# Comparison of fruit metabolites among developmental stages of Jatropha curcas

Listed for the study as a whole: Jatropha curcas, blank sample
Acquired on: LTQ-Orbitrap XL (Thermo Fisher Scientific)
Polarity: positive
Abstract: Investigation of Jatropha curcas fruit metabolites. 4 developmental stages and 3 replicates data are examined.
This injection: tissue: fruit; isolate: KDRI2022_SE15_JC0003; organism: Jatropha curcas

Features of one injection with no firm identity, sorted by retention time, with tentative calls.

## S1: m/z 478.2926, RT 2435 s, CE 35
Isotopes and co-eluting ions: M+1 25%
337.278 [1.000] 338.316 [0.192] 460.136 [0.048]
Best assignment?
Tentative composition C23H45NO7P+. A better scan would help confirm this. Much of the strong signal is not assigned to this ion.

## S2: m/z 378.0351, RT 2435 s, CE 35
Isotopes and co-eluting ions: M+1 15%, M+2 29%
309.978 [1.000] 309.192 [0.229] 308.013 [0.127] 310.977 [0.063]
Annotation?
Likely inorganic or metal-containing ion. (p = 0.80)

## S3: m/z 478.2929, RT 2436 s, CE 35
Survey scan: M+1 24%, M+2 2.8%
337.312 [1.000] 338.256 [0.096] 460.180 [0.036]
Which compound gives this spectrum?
Tentative composition C23H45NO7P+. A better scan would help confirm this. (p = 0.72)

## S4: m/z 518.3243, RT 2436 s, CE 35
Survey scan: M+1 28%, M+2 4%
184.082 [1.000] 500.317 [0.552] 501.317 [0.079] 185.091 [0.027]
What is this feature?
Composition C26H49NO7P+; not identified further. A better scan would help confirm this.

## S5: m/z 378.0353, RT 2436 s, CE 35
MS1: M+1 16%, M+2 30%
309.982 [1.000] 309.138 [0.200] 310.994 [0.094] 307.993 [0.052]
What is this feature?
Likely inorganic or metal-containing ion. (p = 0.80)

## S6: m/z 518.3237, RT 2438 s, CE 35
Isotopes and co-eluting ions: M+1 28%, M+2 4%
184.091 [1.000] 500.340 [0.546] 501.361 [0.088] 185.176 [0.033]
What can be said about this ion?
Composition C26H49NO7P+; not identified further. A better scan would help confirm this. Much of the strong signal is not assigned to this ion.

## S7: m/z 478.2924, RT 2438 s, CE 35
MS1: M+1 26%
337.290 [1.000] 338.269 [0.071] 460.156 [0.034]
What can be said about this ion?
A weak lead: LPE 18:2, C23H44NO7P, [M+H]+. A better scan would help confirm this. (p = 0.67)

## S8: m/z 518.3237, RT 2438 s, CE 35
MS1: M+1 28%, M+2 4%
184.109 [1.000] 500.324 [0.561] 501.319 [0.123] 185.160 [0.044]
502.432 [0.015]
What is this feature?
Tentative composition C26H49NO7P+. A better scan would help confirm this. (p = 0.72)
